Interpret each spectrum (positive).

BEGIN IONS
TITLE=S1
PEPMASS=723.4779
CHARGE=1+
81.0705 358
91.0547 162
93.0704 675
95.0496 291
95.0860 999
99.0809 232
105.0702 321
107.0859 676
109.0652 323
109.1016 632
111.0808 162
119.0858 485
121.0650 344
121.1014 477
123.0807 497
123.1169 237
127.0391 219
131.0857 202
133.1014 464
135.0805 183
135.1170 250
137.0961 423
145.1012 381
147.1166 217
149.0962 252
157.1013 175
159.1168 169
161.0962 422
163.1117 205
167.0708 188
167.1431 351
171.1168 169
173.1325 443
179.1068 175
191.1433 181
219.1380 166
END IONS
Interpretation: Tentative formulas, best first: C51H63O3+ (100% of fragment height). Low-mass fragments fit 173.1325 C13H17+, 171.1168 C13H15+, 167.1431 C11H19O+, 167.0708 C9H11O3+, 163.1117 C11H15O+, 159.1168 C12H15+, 157.1013 C12H13+, 149.0962 C10H13O+, 147.1166 C11H15+, 145.1012 C11H13+, 137.0961 C9H13O+, 135.1170 C10H15+, 135.0805 C9H11O+, 133.1014 C10H13+, 131.0857 C10H11+, 127.0391 C6H7O3+, 123.1169 C9H15+, 123.0807 C8H11O+, 121.1014 C9H13+, 121.0650 C8H9O+, 119.0858 C9H11+, 111.0808 C7H11O+, 109.1016 C8H13+, 109.0652 C7H9O+, 107.0859 C8H11+, 105.0702 C8H9+, 99.0809 C6H11O+, 95.0860 C7H11+, 95.0496 C6H7O+, 93.0704 C7H9+, 91.0547 C7H7+, 81.0705 C6H9+. Possible markers: 91.0547 (benzyl or tropylium). tR 12.2 min.

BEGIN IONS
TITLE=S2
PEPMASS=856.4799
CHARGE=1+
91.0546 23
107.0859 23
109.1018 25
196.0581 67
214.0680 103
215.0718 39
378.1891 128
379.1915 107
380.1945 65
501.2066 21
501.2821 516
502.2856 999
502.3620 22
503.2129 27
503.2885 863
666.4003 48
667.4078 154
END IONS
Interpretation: Tentative composition C45H71NNaO13+. tR 12.3 min.
Peaks: 667.4078 C36H59O11+ | 503.2885 C28H41NO7+• | 502.2856 C21H44NO12+ | 501.2821 C27H42NaO7+ | 379.1915 C24H27O4+ | 378.1891 C18H29NNaO6+ | 214.0680 C7H13NNaO5+ | 196.0581 C7H11NNaO4+
Candidates for C45H71NO13 [M+Na]+, with the chance of each: CC=CC1OC(O)(C(C)C(O)C(C)C2OC(=O)C(OC)=CC(C)=CC(C)C(O)C(CC)C=C(C)CC(C)=CC=CC2O)CC(OC2CC(O)C(OC(N)=O)C(C)O2)C1C (in silico) 7% | CC=CC1OC(O)(C(C)C(O)C(C)C2OC(=O)C(OC)=CC(C)=CC(C)C(O)C(C)C=C(C)CC(C)=CC=CC2OC)CC(OC2CC(O)C(OC(N)=O)C(C)O2)C1C (in silico) 5% | other 88%

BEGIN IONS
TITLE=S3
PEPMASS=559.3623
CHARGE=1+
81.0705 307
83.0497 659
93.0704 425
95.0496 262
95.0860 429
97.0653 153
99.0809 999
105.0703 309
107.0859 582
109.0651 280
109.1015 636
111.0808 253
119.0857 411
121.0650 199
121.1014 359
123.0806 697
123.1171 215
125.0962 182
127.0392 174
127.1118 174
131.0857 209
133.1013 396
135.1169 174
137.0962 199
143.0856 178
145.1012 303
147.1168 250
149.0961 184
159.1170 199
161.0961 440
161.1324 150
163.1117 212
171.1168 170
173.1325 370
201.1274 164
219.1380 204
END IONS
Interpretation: Tentative composition C33H51O7+. tR 12.3 min.
Peaks: 219.1380 C14H19O2+ | 201.1274 C14H17O+ | 173.1325 C13H17+ | 171.1168 C13H15+ | 163.1117 C11H15O+ | 161.1324 C12H17+ | 161.0961 C11H13O+ | 159.1170 C12H15+ | 149.0961 C10H13O+ | 147.1168 C11H15+ | 145.1012 C11H13+ | 143.0856 C11H11+ | 137.0962 C9H13O+ | 135.1169 C10H15+ | 133.1013 C10H13+ | 131.0857 C10H11+ | 127.1118 C8H15O+ | 127.0392 C6H7O3+ | 125.0962 C8H13O+ | 123.1171 C9H15+ | 123.0806 C8H11O+ | 121.1014 C9H13+ | 121.0650 C8H9O+ | 119.0857 C9H11+ | 111.0808 C7H11O+ | 109.1015 C8H13+ | 109.0651 C7H9O+ | 107.0859 C8H11+ | 105.0703 C8H9+ | 99.0809 C6H11O+ | 97.0653 C6H9O+ | 95.0860 C7H11+ | 95.0496 C6H7O+ | 93.0704 C7H9+ | 83.0497 C5H7O+ | 81.0705 C6H9+

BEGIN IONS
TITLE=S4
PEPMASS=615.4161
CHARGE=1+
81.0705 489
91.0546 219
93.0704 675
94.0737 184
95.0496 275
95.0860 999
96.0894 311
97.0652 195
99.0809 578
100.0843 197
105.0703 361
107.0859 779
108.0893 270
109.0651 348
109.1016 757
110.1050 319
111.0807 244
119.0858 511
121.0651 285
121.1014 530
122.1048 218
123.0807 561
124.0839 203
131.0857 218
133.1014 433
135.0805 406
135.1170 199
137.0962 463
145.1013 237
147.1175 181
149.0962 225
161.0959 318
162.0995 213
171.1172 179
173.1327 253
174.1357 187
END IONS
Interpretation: Tentative formulas, best first: C39H55N2O4+ (88% of fragment height). Low-mass fragments fit 174.1357 C6H16N5O+, 173.1327 C13H17+, 171.1172 C13H15+, 161.0959 C11H13O+, 149.0962 C10H13O+, 147.1175 C11H15+, 145.1013 C11H13+, 137.0962 C9H13O+, 135.1170 C10H15+, 135.0805 C9H11O+, 133.1014 C10H13+, 131.0857 C10H11+, 123.0807 C8H11O+, 121.1014 C9H13+, 121.0651 C8H9O+, 119.0858 C9H11+, 111.0807 C7H11O+, 109.1016 C8H13+, 109.0651 C7H9O+, 107.0859 C8H11+, 105.0703 C8H9+, 99.0809 C6H11O+, 97.0652 C6H9O+, 95.0860 C7H11+, 95.0496 C6H7O+, 93.0704 C7H9+, 91.0546 C7H7+, 81.0705 C6H9+. Possible markers: 91.0546 (benzyl or tropylium). tR 12.3 min.

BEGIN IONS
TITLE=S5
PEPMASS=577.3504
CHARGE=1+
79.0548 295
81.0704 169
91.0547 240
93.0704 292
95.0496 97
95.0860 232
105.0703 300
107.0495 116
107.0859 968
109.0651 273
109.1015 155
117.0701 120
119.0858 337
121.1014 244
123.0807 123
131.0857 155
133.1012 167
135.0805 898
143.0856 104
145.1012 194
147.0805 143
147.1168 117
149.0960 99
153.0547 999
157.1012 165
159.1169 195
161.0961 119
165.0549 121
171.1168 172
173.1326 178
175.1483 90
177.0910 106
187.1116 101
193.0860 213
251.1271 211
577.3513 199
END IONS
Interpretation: Tentative composition C34H50NaO6+. Another ion of the same compound would help confirm this. tR 12.4 min.
Peaks: 577.3513 precursor | 193.0860 C11H13O3+ | 187.1116 C13H15O+ | 177.0910 C11H13O2+ | 175.1483 C13H19+ | 173.1326 C13H17+ | 171.1168 C13H15+ | 165.0549 C9H9O3+ | 161.0961 C11H13O+ | 159.1169 C12H15+ | 157.1012 C12H13+ | 153.0547 C8H9O3+ | 149.0960 C10H13O+ | 147.1168 C11H15+ | 147.0805 C10H11O+ | 145.1012 C11H13+ | 143.0856 C11H11+ | 135.0805 C9H11O+ | 133.1012 C10H13+ | 131.0857 C10H11+ | 123.0807 C8H11O+ | 121.1014 C9H13+ | 119.0858 C9H11+ | 117.0701 C9H9+ | 109.1015 C8H13+ | 109.0651 C7H9O+ | 107.0859 C8H11+ | 107.0495 C7H7O+ | 105.0703 C8H9+ | 95.0860 C7H11+ | 95.0496 C6H7O+ | 93.0704 C7H9+ | 91.0547 C7H7+ | 81.0704 C6H9+ | 79.0548 C6H7+

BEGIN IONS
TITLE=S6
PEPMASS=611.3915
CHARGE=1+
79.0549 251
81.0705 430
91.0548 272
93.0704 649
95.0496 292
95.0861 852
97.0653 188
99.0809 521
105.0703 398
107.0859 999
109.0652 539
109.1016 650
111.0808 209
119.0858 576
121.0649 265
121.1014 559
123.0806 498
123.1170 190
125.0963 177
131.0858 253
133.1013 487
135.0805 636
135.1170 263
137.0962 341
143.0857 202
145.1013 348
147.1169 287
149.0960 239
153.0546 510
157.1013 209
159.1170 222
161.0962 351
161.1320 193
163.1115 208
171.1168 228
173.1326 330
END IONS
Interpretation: Tentative formulas, best first: C30H60O10P+ (95% of fragment height); C35H56NaO7+ (95% of fragment height). Low-mass fragments fit 173.1326 C13H17+, 171.1168 C13H15+, 163.1115 C11H15O+, 159.1170 C12H15+, 157.1013 C12H13+, 153.0546 C8H9O3+, 149.0960 C10H13O+, 147.1169 C11H15+, 145.1013 C11H13+, 143.0857 C11H11+, 137.0962 C9H13O+, 135.1170 C10H15+, 135.0805 C9H11O+, 133.1013 C10H13+, 131.0858 C10H11+, 125.0963 C8H13O+, 123.1170 C9H15+, 123.0806 C8H11O+, 121.1014 C9H13+, 121.0649 C8H9O+, 119.0858 C9H11+, 111.0808 C7H11O+, 109.1016 C8H13+, 109.0652 C7H9O+, 107.0859 C8H11+, 105.0703 C8H9+, 99.0809 C6H11O+, 97.0653 C6H9O+, 95.0861 C7H11+, 95.0496 C6H7O+, 93.0704 C7H9+, 91.0548 C7H7+. Possible markers: 91.0548 (benzyl or tropylium). tR 12.4 min.

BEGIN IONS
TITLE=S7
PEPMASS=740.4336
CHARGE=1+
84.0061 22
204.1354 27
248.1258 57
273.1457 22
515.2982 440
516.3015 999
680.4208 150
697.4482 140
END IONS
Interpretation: Tentative composition C40H63NNaO10+. tR 12.4 min.

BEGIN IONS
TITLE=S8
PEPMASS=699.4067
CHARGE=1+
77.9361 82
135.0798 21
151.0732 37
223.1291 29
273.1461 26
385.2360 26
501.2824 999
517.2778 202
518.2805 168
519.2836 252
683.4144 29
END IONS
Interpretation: Ion C38H60NaO10+, likely [M+Na]+ of C38H60O10; structure open. tR 12.4 min.
Peaks: 517.2778 C27H42NaO8+ | 501.2824 C27H42NaO7+

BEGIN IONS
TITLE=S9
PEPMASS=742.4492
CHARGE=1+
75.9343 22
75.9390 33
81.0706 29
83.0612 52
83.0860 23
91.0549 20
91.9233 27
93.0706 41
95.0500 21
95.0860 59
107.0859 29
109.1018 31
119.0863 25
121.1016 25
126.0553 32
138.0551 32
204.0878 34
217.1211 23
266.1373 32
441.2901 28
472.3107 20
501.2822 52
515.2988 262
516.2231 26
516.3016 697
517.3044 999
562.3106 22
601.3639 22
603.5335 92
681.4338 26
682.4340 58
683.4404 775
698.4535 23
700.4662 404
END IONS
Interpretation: Tentative composition C40H65NNaO10+. tR 12.5 min.
Peaks: 683.4404 C40H61NO8+• | 682.4340 C40H60NO8+ loss of H5NaO2 | 517.3044 C29H43NO7+• | 515.2988 C28H44NaO7+ | 501.2822 C27H42NaO7+ | 95.0860 C7H11+ | 93.0706 C7H9+

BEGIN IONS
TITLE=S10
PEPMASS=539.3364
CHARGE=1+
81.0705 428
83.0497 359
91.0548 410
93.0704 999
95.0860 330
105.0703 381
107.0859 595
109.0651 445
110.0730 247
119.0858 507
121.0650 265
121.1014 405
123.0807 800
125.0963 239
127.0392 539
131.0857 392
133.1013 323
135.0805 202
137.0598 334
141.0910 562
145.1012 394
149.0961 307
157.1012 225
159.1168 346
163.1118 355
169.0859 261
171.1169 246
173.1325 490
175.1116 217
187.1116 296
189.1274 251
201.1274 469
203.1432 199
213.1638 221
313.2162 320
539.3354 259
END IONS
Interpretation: Tentative composition C33H47O6+. tR 12.6 min.
Peaks: 539.3354 precursor | 313.2162 C21H29O2+ | 213.1638 C16H21+ | 203.1432 C14H19O+ | 201.1274 C14H17O+ | 189.1274 C13H17O+ | 187.1116 C13H15O+ | 175.1116 C12H15O+ | 173.1325 C13H17+ | 171.1169 C13H15+ | 169.0859 C9H13O3+ | 163.1118 C11H15O+ | 159.1168 C12H15+ | 157.1012 C12H13+ | 149.0961 C10H13O+ | 145.1012 C11H13+ | 141.0910 C8H13O2+ | 137.0598 C8H9O2+ | 135.0805 C9H11O+ | 133.1013 C10H13+ | 131.0857 C10H11+ | 127.0392 C6H7O3+ | 125.0963 C8H13O+ | 123.0807 C8H11O+ | 121.1014 C9H13+ | 121.0650 C8H9O+ | 119.0858 C9H11+ | 109.0651 C7H9O+ | 107.0859 C8H11+ | 105.0703 C8H9+ | 95.0860 C7H11+ | 93.0704 C7H9+ | 91.0548 C7H7+ | 83.0497 C5H7O+ | 81.0705 C6H9+

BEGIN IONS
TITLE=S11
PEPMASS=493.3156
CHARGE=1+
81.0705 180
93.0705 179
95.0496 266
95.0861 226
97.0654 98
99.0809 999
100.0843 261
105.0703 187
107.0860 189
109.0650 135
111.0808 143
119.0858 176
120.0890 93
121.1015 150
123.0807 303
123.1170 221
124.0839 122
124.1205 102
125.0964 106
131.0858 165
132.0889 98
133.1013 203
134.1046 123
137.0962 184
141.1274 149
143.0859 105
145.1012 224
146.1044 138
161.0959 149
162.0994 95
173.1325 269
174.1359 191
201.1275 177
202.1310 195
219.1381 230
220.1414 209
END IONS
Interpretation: Tentative composition C28H45O7+. tR 12.6 min.
Peaks: 219.1381 C14H19O2+ | 201.1275 C14H17O+ | 173.1325 C13H17+ | 161.0959 C11H13O+ | 145.1012 C11H13+ | 143.0859 C11H11+ | 141.1274 C9H17O+ | 137.0962 C9H13O+ | 133.1013 C10H13+ | 131.0858 C10H11+ | 125.0964 C8H13O+ | 123.1170 C9H15+ | 123.0807 C8H11O+ | 121.1015 C9H13+ | 119.0858 C9H11+ | 111.0808 C7H11O+ | 109.0650 C7H9O+ | 107.0860 C8H11+ | 105.0703 C8H9+ | 99.0809 C6H11O+ | 97.0654 C6H9O+ | 95.0861 C7H11+ | 95.0496 C6H7O+ | 93.0705 C7H9+ | 81.0705 C6H9+

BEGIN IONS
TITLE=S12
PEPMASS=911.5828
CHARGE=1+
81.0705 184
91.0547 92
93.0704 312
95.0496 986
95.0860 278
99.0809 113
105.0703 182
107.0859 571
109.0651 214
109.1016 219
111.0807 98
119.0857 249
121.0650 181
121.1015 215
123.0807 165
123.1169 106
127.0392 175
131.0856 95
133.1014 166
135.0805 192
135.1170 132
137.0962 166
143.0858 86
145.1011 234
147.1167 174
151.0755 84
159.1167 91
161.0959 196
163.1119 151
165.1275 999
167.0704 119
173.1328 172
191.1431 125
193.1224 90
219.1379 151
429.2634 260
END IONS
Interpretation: Low-mass fragments fit 173.1328 C13H17+, 165.1275 C11H17O+, 163.1119 C11H15O+, 159.1167 C12H15+, 151.0755 C9H11O2+, 147.1167 C11H15+, 145.1011 C11H13+, 143.0858 C11H11+, 137.0962 C9H13O+, 135.1170 C10H15+, 135.0805 C9H11O+, 133.1014 C10H13+, 131.0856 C10H11+, 127.0392 C6H7O3+, 123.1169 C9H15+, 123.0807 C8H11O+, 121.1015 C9H13+, 121.0650 C8H9O+, 119.0857 C9H11+, 111.0807 C7H11O+, 109.1016 C8H13+, 109.0651 C7H9O+, 107.0859 C8H11+, 105.0703 C8H9+, 99.0809 C6H11O+, 95.0860 C7H11+, 95.0496 C6H7O+, 93.0704 C7H9+, 91.0547 C7H7+. tR 12.6 min.

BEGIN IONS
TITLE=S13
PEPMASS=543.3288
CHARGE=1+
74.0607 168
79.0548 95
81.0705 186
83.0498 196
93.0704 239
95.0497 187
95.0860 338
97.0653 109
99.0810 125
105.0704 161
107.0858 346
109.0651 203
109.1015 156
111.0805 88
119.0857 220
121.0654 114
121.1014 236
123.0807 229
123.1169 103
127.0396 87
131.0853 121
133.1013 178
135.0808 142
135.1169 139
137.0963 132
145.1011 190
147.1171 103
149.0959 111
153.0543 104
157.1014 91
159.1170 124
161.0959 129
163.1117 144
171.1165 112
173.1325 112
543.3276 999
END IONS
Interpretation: Low-mass fragments fit 173.1325 C13H17+, 163.1117 C11H15O+, 159.1170 C12H15+, 157.1014 C12H13+, 149.0959 C10H13O+, 147.1171 C11H15+, 145.1011 C11H13+, 137.0963 C9H13O+, 135.1169 C10H15+, 135.0808 C9H11O+, 133.1013 C10H13+, 131.0853 C10H11+, 127.0396 C6H7O3+, 123.1169 C9H15+, 123.0807 C8H11O+, 121.1014 C9H13+, 121.0654 C8H9O+, 119.0857 C9H11+, 111.0805 C7H11O+, 109.1015 C8H13+, 109.0651 C7H9O+, 107.0858 C8H11+, 105.0704 C8H9+, 99.0810 C6H11O+, 97.0653 C6H9O+, 95.0860 C7H11+, 95.0497 C6H7O+, 93.0704 C7H9+, 79.0548 C6H7+. tR 12.7 min.

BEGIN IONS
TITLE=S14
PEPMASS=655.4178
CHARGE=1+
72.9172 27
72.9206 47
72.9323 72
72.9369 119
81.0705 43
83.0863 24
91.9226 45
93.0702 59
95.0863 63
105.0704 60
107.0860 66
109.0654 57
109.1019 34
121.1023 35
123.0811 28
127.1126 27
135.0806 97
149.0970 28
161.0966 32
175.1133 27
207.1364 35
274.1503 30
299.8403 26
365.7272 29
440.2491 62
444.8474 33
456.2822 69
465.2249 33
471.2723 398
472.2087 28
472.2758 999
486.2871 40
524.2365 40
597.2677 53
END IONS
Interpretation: Low-mass fragments fit 135.0806 C9H11O+, 109.0654 C7H9O+, 107.0860 C8H11+, 105.0704 C8H9+, 93.0702 C7H9+. tR 12.8 min.

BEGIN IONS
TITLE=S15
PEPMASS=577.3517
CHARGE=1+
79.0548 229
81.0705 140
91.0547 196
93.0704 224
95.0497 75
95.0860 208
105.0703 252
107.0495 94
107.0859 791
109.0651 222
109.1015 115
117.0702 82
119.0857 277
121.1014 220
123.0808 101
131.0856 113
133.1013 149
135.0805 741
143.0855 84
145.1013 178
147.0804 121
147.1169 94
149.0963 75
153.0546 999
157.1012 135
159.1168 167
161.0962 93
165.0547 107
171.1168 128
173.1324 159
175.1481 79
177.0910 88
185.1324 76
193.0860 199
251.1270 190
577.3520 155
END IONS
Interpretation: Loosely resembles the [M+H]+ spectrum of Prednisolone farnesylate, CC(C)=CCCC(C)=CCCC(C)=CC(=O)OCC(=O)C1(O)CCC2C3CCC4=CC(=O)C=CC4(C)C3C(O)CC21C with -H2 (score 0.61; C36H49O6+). Tentative formulas, best first: C36H49O6+ (92% of fragment height). Assuming C36H49O6+: peaks explained: 193.0860 C11H13O3+, 185.1324 C14H17+, 177.0910 C11H13O2+, 175.1481 C13H19+, 173.1324 C13H17+, 171.1168 C13H15+, 165.0547 C9H9O3+, 161.0962 C11H13O+, 159.1168 C12H15+, 157.1012 C12H13+, 153.0546 C8H9O3+, 149.0963 C10H13O+, 147.1169 C11H15+, 147.0804 C10H11O+, 145.1013 C11H13+, 143.0855 C11H11+, 135.0805 C9H11O+, 133.1013 C10H13+, 131.0856 C10H11+, 123.0808 C8H11O+, 121.1014 C9H13+, 119.0857 C9H11+, 117.0702 C9H9+, 109.1015 C8H13+, 109.0651 C7H9O+, 107.0859 C8H11+, 107.0495 C7H7O+, 105.0703 C8H9+, 95.0860 C7H11+, 95.0497 C6H7O+, 93.0704 C7H9+, 91.0547 C7H7+, 81.0705 C6H9+, 79.0548 C6H7+. tR 12.9 min.

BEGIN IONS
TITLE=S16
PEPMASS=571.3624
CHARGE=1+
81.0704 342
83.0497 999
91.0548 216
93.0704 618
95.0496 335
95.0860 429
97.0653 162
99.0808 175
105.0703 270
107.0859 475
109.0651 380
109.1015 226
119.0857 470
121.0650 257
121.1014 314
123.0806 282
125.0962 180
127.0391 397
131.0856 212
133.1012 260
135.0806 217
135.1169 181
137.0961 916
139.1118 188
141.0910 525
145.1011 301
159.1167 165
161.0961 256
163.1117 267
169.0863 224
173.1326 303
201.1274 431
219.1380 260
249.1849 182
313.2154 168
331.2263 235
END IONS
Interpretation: Ion C34H51O7+, likely [M+H]+ of C34H50O7; structure open. tR 12.9 min.
Peaks: 249.1849 C16H25O2+ | 219.1380 C14H19O2+ | 201.1274 C14H17O+ | 173.1326 C13H17+ | 169.0863 C9H13O3+ | 163.1117 C11H15O+ | 161.0961 C11H13O+ | 159.1167 C12H15+ | 145.1011 C11H13+ | 141.0910 C8H13O2+ | 139.1118 C9H15O+ | 137.0961 C9H13O+ | 135.1169 C10H15+ | 135.0806 C9H11O+ | 133.1012 C10H13+ | 131.0856 C10H11+ | 127.0391 C6H7O3+ | 125.0962 C8H13O+ | 123.0806 C8H11O+ | 121.1014 C9H13+ | 121.0650 C8H9O+ | 119.0857 C9H11+ | 109.1015 C8H13+ | 109.0651 C7H9O+ | 107.0859 C8H11+ | 105.0703 C8H9+ | 99.0808 C6H11O+ | 97.0653 C6H9O+ | 95.0860 C7H11+ | 95.0496 C6H7O+ | 93.0704 C7H9+ | 91.0548 C7H7+ | 83.0497 C5H7O+ | 81.0704 C6H9+

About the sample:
Organism or sample type: Streptomyces scabiei
Mass spectrometer: Q Exactive
Study design: Streptomyces scabiei 87.22 was grown on three media (modified MYM, YMS and OBA) and extracted with ethyl acetate. Medium-only controls were run alongside cultures to separate strain metabolites from medium background.
Genotype: wild type
Extract: ethyl acetate
Strain: 87.22
Medium: modified YMS agar
Dataset: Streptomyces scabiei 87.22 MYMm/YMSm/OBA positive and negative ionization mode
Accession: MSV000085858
